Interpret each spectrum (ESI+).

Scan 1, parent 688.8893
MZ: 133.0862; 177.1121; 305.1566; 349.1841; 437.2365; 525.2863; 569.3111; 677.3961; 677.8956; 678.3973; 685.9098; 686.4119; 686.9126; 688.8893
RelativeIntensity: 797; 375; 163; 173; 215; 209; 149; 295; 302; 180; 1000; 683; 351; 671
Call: Fragments with one fitting formula: 133.0862 C6H13O3+. Commonly read as 133.0862 (polyethylene glycol unit), though other structures fit. It comes off at 4.1 min.

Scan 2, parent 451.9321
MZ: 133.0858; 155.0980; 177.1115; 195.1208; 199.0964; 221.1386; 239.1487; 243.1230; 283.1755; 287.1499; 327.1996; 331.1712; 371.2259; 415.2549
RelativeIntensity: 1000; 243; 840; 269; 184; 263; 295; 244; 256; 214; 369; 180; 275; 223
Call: Fragments with one fitting formula: 133.0858 C6H13O3+. Commonly read as 133.0858 (polyethylene glycol unit), though other structures fit. It comes off at 4.1 min.

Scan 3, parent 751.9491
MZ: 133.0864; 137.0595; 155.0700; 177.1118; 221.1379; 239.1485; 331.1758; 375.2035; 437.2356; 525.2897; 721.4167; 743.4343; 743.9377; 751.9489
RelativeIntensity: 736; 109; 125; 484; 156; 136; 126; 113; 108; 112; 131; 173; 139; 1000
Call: Fragments with one fitting formula: 155.0700 C8H11O3+, 133.0864 C6H13O3+. Commonly read as 133.0864 (polyethylene glycol unit), though other structures fit. It comes off at 4.1 min.

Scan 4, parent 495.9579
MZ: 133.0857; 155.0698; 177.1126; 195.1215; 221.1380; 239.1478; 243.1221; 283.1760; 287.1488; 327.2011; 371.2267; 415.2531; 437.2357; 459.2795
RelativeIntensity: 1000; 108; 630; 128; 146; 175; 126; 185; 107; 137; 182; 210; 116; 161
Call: Fragments with one fitting formula: 133.0857 C6H13O3+. Commonly read as 133.0857 (polyethylene glycol unit), though other structures fit. It comes off at 4.1 min.

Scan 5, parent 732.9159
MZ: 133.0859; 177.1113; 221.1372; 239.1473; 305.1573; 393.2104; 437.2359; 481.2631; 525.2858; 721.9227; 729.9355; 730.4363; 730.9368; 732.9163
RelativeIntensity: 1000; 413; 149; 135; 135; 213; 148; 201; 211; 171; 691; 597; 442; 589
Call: Fragments with one fitting formula: 133.0859 C6H13O3+. Commonly read as 133.0859 (polyethylene glycol unit), though other structures fit. It comes off at 4.1 min.

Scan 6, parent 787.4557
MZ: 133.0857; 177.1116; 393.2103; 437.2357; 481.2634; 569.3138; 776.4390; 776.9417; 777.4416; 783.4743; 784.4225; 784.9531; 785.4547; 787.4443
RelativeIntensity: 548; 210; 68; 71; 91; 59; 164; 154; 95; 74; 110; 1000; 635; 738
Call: Fragments with one fitting formula: 133.0857 C6H13O3+. Commonly read as 133.0857 (polyethylene glycol unit), though other structures fit. It comes off at 4.2 min.

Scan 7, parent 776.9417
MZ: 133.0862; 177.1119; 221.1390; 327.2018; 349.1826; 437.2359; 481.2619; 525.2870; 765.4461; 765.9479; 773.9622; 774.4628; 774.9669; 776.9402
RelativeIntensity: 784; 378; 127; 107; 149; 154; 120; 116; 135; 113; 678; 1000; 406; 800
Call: Fragments with one fitting formula: 133.0862 C6H13O3+. Commonly read as 133.0862 (polyethylene glycol unit), though other structures fit. It comes off at 4.2 min.

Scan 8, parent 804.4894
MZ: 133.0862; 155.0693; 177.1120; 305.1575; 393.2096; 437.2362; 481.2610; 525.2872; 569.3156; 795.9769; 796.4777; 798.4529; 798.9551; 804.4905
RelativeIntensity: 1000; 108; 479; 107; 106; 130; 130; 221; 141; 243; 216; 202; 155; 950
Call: Fragments with one fitting formula: 133.0862 C6H13O3+. Commonly read as 133.0862 (polyethylene glycol unit), though other structures fit. It comes off at 4.2 min.

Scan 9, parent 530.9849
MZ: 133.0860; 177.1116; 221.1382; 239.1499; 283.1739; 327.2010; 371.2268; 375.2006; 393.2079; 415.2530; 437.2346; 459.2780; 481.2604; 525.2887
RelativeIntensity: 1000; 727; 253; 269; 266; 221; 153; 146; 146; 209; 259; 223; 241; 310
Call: Fragments with one fitting formula: 133.0860 C6H13O3+. Commonly read as 133.0860 (polyethylene glycol unit), though other structures fit. It comes off at 4.2 min.

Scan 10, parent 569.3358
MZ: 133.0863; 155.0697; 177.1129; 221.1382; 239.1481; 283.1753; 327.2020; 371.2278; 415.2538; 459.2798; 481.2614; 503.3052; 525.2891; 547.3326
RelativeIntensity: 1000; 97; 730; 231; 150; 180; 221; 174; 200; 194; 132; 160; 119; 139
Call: Fragments with one fitting formula: 133.0863 C6H13O3+. Commonly read as 133.0863 (polyethylene glycol unit), though other structures fit. It comes off at 4.2 min.

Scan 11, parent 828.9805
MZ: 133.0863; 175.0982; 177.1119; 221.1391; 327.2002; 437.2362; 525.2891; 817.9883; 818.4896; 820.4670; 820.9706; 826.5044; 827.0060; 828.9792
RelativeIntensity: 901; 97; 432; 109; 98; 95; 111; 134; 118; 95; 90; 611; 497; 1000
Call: Fragments with one fitting formula: 133.0863 C6H13O3+. Commonly read as 133.0863 (polyethylene glycol unit), though other structures fit. It comes off at 4.2 min.

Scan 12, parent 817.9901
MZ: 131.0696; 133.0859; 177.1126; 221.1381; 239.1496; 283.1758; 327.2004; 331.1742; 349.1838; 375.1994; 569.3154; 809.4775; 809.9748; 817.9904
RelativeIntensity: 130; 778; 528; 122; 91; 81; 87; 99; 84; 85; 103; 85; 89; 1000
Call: Fragments with one fitting formula: 133.0859 C6H13O3+. Commonly read as 133.0859 (polyethylene glycol unit), though other structures fit. It comes off at 4.2 min.

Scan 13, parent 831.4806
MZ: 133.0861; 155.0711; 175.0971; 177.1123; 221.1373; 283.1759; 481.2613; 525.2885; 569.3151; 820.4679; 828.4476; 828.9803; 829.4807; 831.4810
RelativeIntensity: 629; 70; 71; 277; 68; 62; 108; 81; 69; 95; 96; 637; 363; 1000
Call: Fragments with one fitting formula: 133.0861 C6H13O3+. Commonly read as 133.0861 (polyethylene glycol unit), though other structures fit. It comes off at 4.2 min.

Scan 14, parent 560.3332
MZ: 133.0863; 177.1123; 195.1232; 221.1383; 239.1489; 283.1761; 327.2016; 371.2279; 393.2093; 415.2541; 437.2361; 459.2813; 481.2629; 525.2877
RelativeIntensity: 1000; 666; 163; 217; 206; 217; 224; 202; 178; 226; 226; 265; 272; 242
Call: Fragments with one fitting formula: 133.0863 C6H13O3+. Commonly read as 133.0863 (polyethylene glycol unit), though other structures fit. It comes off at 4.2 min.

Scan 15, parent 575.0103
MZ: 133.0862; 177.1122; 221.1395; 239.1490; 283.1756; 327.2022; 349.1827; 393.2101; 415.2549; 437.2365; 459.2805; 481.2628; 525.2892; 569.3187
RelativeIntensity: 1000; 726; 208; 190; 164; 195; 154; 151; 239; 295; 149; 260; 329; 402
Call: Fragments with one fitting formula: 133.0862 C6H13O3+. Commonly read as 133.0862 (polyethylene glycol unit), though other structures fit. It comes off at 4.2 min.

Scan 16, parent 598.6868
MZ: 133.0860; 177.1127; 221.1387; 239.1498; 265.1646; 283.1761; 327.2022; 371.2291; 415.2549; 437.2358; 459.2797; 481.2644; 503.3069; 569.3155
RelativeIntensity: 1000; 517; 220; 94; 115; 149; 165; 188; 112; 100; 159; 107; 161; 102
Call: Fragments with one fitting formula: 133.0860 C6H13O3+. Commonly read as 133.0860 (polyethylene glycol unit), though other structures fit. It comes off at 4.2 min.

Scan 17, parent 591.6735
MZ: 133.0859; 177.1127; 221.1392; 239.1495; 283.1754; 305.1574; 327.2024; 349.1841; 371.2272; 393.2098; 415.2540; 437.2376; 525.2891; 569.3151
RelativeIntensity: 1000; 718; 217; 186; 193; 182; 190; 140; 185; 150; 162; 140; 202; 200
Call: Fragments with one fitting formula: 133.0859 C6H13O3+. Commonly read as 133.0859 (polyethylene glycol unit), though other structures fit. It comes off at 4.3 min.

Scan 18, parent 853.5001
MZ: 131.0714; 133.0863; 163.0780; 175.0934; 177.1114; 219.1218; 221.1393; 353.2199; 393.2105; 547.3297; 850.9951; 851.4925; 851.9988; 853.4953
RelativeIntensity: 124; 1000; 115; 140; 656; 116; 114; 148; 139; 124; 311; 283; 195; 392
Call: Best ion formula, uncertain: C38H77O20+. Confidence 0.52. It comes off at 4.3 min.
Annotated peaks: 133.0863 = C6H13O3+ | 177.1114 = C8H17O4+ | 219.1218 = C10H19O5+ | 393.2105 = C18H33O9+ | 547.3297 = C24H51O13+

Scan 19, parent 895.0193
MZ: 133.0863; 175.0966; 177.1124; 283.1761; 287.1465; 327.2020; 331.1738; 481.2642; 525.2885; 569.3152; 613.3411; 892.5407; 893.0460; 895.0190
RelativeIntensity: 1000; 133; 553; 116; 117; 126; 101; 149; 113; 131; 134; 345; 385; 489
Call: Fragments with one fitting formula: 133.0863 C6H13O3+. Commonly read as 133.0863 (polyethylene glycol unit), though other structures fit. It comes off at 4.3 min.

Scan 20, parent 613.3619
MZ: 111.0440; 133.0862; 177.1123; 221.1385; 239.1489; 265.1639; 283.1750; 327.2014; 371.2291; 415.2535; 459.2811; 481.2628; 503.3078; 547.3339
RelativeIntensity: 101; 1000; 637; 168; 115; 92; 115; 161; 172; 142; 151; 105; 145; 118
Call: Fragments with one fitting formula: 133.0862 C6H13O3+, 111.0440 C6H7O2+. Commonly read as 133.0862 (polyethylene glycol unit), though other structures fit. It comes off at 4.3 min.

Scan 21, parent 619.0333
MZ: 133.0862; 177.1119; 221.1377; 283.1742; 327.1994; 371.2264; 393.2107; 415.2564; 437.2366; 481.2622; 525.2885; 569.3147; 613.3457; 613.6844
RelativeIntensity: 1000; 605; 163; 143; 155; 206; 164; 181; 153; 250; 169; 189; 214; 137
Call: Fragments with one fitting formula: 133.0862 C6H13O3+. Commonly read as 133.0862 (polyethylene glycol unit), though other structures fit. It comes off at 4.3 min.

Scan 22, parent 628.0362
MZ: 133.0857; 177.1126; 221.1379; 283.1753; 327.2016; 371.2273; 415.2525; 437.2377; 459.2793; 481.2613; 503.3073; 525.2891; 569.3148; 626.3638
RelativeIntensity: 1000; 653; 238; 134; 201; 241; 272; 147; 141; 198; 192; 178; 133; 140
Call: Fragments with one fitting formula: 133.0857 C6H13O3+. Commonly read as 133.0857 (polyethylene glycol unit), though other structures fit. It comes off at 4.3 min.

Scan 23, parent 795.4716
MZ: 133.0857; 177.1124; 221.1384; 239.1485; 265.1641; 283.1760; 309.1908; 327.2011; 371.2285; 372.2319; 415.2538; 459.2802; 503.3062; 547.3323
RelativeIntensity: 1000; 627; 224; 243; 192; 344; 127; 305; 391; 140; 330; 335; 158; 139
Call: Fragments with one fitting formula: 133.0857 C6H13O3+. Commonly read as 133.0857 (polyethylene glycol unit), though other structures fit. It comes off at 4.3 min.

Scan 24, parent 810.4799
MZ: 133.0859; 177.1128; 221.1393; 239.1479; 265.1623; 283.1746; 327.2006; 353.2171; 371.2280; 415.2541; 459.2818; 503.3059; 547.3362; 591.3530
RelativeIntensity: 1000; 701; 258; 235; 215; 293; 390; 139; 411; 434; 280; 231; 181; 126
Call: Fragments with one fitting formula: 133.0859 C6H13O3+. Commonly read as 133.0859 (polyethylene glycol unit), though other structures fit. It comes off at 4.3 min.

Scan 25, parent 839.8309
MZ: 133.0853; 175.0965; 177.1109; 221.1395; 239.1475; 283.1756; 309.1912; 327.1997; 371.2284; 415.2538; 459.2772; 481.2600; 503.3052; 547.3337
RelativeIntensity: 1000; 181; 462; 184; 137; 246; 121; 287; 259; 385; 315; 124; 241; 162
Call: Unassigned. It comes off at 4.3 min.

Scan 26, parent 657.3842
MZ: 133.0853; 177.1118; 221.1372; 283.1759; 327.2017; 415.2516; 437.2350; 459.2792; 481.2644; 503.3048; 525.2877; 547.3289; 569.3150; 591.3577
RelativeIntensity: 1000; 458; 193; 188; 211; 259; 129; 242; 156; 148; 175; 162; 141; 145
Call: Ranked ion formulas (unconfirmed): C29H57N2O14+ (score 0.09, explains 96%). It comes off at 4.3 min.

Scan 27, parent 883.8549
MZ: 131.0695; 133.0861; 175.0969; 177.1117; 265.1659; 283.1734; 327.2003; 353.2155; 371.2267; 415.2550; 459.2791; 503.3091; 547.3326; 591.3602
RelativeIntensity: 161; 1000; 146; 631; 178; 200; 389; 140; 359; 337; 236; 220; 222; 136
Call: Fragments with one fitting formula: 133.0861 C6H13O3+. Commonly read as 133.0861 (polyethylene glycol unit), though other structures fit. It comes off at 4.4 min.

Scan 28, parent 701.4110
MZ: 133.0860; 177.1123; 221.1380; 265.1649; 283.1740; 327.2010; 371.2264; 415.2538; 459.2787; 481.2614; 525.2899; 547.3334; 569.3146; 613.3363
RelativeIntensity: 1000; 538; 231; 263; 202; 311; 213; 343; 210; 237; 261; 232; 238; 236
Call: Fragments with one fitting formula: 133.0860 C6H13O3+. Commonly read as 133.0860 (polyethylene glycol unit), though other structures fit. It comes off at 4.4 min.

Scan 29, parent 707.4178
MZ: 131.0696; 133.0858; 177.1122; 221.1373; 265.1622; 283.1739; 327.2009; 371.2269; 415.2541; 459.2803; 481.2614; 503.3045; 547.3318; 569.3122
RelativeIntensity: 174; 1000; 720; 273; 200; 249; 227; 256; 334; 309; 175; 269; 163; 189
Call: Fragments with one fitting formula: 133.0858 C6H13O3+. Commonly read as 133.0858 (polyethylene glycol unit), though other structures fit. It comes off at 4.4 min.

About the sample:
Species: Homo sapiens
MS platform: maXis
Study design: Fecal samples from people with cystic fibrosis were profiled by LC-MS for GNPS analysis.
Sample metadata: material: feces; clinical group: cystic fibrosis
Dataset: CF Fecal study
Tags: cystic fibrosis, fecal
Accession: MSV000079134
